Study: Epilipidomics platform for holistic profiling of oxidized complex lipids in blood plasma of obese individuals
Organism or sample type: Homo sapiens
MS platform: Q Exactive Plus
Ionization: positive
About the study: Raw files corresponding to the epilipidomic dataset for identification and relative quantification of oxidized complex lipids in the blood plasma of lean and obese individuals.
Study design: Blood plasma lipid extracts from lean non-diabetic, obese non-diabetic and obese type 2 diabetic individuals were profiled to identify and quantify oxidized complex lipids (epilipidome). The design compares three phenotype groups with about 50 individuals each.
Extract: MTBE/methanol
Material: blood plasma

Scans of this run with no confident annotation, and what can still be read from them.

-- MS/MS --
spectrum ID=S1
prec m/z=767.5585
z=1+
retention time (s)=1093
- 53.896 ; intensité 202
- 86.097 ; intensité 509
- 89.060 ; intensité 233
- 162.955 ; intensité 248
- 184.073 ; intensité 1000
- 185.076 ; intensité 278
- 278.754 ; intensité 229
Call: By mass alone: 89.060 C4H9O2+, 86.097 C5H12N+. Possible markers: 89.060 (polyethylene glycol unit).

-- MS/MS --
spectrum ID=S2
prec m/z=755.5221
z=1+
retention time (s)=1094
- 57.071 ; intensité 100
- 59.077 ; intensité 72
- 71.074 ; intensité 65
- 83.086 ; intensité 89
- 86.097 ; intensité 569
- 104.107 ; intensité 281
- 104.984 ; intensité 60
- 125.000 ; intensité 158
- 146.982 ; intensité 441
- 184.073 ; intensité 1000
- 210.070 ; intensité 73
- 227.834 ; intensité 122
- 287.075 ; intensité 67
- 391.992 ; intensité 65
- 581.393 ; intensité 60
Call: By mass alone: 104.107 C5H14NO+, 86.097 C5H12N+, 83.086 C6H11+. Possible markers: 104.107 (choline).

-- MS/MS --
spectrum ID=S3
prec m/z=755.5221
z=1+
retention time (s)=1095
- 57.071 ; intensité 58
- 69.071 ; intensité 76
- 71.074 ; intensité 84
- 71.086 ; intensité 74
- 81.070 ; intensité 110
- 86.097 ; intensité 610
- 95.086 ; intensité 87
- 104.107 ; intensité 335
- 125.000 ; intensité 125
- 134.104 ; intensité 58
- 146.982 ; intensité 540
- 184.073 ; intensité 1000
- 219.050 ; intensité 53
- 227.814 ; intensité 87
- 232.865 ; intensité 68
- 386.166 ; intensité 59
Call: By mass alone: 104.107 C5H14NO+, 95.086 C7H11+, 86.097 C5H12N+, 81.070 C6H9+. Possible markers: 104.107 (choline).

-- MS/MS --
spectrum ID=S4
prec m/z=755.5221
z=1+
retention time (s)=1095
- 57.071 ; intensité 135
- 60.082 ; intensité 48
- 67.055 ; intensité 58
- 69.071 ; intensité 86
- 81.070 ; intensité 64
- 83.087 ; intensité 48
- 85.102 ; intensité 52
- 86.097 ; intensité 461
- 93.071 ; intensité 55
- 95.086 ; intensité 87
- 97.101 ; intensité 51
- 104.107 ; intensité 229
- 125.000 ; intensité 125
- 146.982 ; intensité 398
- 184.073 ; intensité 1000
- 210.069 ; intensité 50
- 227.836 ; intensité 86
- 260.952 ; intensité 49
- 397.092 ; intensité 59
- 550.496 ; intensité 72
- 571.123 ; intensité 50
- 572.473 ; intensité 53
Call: By mass alone: 104.107 C5H14NO+, 97.101 C7H13+, 95.086 C7H11+, 93.071 C7H9+, 86.097 C5H12N+, 81.070 C6H9+. Possible markers: 104.107 (choline).

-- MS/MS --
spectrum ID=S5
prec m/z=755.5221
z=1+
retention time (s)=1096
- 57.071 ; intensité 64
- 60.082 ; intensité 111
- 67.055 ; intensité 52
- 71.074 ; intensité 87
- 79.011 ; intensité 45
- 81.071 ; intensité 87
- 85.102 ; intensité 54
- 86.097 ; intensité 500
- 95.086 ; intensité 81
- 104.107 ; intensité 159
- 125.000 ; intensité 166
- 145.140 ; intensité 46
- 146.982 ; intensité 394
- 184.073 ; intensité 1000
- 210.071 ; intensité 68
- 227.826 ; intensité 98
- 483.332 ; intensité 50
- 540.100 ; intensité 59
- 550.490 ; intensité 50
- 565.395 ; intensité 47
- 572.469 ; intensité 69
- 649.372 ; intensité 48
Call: By mass alone: 104.107 C5H14NO+, 95.086 C7H11+, 86.097 C5H12N+, 85.102 C6H13+, 81.071 C6H9+, 67.055 C5H7+. Possible markers: 104.107 (choline).

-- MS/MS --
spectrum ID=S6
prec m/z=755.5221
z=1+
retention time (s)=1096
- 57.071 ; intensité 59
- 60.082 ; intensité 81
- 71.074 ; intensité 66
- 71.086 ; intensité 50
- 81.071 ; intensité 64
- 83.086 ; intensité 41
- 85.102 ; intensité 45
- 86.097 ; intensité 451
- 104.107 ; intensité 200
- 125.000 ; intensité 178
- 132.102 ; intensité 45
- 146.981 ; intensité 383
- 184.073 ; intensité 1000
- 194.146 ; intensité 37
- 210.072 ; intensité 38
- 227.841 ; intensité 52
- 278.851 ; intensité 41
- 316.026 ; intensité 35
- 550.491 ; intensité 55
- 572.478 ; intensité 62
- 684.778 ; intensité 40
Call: By mass alone: 104.107 C5H14NO+, 86.097 C5H12N+, 81.071 C6H9+, 71.086 C5H11+. Possible markers: 104.107 (choline).

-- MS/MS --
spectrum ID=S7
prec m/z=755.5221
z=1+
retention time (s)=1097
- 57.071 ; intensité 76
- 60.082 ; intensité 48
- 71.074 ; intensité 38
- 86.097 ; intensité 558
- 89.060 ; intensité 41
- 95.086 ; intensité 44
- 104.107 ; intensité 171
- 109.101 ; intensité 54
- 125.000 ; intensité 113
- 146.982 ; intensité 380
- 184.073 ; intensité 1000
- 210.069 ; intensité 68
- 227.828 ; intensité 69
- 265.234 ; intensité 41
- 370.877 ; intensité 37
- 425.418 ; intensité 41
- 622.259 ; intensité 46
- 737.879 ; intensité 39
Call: By mass alone: 109.101 C8H13+, 86.097 C5H12N+.

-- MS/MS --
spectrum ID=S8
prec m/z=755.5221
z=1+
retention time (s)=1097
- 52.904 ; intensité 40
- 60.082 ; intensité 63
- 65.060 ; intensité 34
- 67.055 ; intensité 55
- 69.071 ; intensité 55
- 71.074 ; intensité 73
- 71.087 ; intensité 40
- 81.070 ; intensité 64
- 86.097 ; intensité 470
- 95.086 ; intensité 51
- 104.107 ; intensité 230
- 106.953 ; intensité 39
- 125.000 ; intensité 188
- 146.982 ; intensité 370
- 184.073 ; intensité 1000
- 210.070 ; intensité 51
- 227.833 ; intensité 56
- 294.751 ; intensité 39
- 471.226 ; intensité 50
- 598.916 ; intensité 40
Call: By mass alone: 104.107 C5H14NO+, 95.086 C7H11+, 86.097 C5H12N+, 81.070 C6H9+, 69.071 C5H9+. Possible markers: 104.107 (choline).

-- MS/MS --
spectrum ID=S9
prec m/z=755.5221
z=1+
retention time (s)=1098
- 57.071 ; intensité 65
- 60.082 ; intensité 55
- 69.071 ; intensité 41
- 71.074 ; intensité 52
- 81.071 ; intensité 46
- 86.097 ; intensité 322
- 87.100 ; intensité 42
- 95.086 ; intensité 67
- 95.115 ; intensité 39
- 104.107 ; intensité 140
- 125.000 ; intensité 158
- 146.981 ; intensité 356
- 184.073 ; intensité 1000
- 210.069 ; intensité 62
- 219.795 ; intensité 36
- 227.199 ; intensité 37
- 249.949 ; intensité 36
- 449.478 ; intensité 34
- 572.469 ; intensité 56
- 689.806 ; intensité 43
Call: By mass alone: 104.107 C5H14NO+, 95.086 C7H11+, 86.097 C5H12N+.

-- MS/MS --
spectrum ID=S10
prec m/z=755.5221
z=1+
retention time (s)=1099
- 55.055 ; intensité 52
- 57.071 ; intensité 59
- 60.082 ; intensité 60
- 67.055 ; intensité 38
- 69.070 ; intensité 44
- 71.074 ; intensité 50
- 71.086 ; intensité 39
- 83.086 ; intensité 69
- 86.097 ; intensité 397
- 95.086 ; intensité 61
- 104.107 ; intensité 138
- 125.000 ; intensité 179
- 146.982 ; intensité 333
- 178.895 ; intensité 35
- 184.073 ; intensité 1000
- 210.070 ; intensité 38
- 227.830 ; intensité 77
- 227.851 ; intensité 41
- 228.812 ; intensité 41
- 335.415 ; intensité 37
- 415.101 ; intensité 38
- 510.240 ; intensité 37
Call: By mass alone: 104.107 C5H14NO+, 95.086 C7H11+, 86.097 C5H12N+, 83.086 C6H11+.

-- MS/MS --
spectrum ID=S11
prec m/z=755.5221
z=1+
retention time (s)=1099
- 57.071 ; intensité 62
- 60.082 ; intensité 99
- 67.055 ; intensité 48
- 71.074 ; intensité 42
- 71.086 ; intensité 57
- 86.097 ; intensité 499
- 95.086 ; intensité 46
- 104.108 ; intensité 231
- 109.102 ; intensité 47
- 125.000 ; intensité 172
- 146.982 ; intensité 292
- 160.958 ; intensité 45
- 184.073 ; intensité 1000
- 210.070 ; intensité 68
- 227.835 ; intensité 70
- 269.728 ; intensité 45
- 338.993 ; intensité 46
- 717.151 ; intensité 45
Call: By mass alone: 104.108 C5H14NO+, 86.097 C5H12N+, 71.086 C5H11+. Possible markers: 104.108 (choline).

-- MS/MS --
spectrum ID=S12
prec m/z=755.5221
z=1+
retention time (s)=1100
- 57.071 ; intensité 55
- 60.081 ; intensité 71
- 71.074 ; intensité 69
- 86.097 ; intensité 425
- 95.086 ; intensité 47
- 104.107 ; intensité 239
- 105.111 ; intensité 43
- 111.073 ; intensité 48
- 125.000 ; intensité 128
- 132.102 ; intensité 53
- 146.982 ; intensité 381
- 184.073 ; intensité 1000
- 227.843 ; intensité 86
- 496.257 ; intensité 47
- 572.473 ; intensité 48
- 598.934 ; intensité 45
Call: By mass alone: 132.102 C6H14NO2+, 104.107 C5H14NO+, 86.097 C5H12N+, 60.081 C3H10N+. Possible markers: 104.107 (choline).

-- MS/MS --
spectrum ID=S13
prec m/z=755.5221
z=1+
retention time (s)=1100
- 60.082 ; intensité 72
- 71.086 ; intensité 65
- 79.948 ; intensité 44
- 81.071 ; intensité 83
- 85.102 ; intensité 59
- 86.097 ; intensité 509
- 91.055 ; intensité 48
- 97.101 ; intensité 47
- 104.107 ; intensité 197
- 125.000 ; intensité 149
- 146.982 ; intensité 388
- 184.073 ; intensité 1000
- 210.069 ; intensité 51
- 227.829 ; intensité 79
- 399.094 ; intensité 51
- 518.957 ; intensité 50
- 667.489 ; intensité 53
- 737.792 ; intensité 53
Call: By mass alone: 104.107 C5H14NO+, 86.097 C5H12N+, 85.102 C6H13+, 81.071 C6H9+, 71.086 C5H11+. Possible markers: 104.107 (choline).

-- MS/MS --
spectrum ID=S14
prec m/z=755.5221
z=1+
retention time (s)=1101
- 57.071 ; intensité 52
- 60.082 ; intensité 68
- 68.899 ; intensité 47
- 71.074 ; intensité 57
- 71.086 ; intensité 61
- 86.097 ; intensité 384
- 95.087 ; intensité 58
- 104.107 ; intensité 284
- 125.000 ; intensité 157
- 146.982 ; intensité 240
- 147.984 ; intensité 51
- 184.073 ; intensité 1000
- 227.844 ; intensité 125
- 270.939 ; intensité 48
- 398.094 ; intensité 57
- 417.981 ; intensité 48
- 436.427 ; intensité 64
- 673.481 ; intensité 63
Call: By mass alone: 104.107 C5H14NO+, 86.097 C5H12N+, 71.086 C5H11+. Possible markers: 104.107 (choline).

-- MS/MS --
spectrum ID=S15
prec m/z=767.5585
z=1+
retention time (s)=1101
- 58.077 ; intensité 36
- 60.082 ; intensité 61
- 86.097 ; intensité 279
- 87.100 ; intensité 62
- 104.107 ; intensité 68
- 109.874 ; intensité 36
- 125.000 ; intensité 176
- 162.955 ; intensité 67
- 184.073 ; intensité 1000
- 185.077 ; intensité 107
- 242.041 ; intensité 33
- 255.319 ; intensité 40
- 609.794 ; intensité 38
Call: By mass alone: 104.107 C5H14NO+, 86.097 C5H12N+.

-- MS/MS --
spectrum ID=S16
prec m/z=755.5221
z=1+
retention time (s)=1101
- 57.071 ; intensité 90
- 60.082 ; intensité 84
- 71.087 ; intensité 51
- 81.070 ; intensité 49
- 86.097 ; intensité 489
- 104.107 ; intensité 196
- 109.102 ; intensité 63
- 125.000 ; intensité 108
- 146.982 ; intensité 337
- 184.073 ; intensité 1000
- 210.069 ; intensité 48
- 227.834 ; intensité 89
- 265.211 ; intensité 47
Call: By mass alone: 109.102 C8H13+, 104.107 C5H14NO+, 86.097 C5H12N+. Possible markers: 104.107 (choline).

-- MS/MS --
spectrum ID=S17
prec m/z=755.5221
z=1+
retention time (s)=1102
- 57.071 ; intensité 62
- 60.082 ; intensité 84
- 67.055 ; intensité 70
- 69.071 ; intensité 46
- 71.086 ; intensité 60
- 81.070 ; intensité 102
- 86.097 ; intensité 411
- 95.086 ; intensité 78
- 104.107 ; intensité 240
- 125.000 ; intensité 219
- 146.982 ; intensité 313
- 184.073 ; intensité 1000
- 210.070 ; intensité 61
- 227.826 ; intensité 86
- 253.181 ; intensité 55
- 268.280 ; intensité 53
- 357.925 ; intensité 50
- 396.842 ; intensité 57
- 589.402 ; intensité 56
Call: By mass alone: 104.107 C5H14NO+, 95.086 C7H11+, 86.097 C5H12N+, 81.070 C6H9+. Possible markers: 104.107 (choline).

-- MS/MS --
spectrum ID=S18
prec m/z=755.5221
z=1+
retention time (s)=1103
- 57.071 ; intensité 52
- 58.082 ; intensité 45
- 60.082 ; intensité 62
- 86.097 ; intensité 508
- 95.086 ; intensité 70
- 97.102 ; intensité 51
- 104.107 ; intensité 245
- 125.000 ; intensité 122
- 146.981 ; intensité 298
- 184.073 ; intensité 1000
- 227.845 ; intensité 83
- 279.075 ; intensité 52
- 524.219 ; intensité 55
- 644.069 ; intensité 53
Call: By mass alone: 104.107 C5H14NO+, 95.086 C7H11+, 86.097 C5H12N+. Possible markers: 104.107 (choline).

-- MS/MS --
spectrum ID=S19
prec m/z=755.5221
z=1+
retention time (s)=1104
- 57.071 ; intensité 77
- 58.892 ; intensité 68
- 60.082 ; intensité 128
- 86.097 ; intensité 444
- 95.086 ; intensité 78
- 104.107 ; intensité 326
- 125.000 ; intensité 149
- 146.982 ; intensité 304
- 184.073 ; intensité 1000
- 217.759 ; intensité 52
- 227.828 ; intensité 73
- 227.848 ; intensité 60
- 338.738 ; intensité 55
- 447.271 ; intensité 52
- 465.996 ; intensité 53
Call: By mass alone: 104.107 C5H14NO+, 95.086 C7H11+, 86.097 C5H12N+. Possible markers: 104.107 (choline).

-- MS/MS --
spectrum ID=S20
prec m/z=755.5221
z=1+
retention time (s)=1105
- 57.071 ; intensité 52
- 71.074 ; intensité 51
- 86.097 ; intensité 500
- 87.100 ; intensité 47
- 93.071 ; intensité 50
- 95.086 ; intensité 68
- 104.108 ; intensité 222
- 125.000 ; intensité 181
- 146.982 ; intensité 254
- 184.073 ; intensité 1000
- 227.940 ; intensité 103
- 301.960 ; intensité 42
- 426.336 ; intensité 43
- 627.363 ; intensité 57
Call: By mass alone: 104.108 C5H14NO+, 95.086 C7H11+, 86.097 C5H12N+. Possible markers: 104.108 (choline).

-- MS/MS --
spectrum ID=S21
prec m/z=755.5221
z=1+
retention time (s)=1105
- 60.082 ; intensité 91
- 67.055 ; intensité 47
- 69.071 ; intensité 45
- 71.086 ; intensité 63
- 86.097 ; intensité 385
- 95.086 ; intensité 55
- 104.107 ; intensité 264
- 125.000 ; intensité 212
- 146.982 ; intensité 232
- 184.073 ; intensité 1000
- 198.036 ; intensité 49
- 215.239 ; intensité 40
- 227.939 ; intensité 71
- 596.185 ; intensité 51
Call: By mass alone: 104.107 C5H14NO+, 95.086 C7H11+, 86.097 C5H12N+. Possible markers: 104.107 (choline).

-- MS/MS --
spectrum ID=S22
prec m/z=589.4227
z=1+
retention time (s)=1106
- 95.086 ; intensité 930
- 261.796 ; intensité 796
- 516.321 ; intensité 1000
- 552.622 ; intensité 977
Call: Best ion formula, uncertain: C32H62O7P+. A better scan would help confirm this.
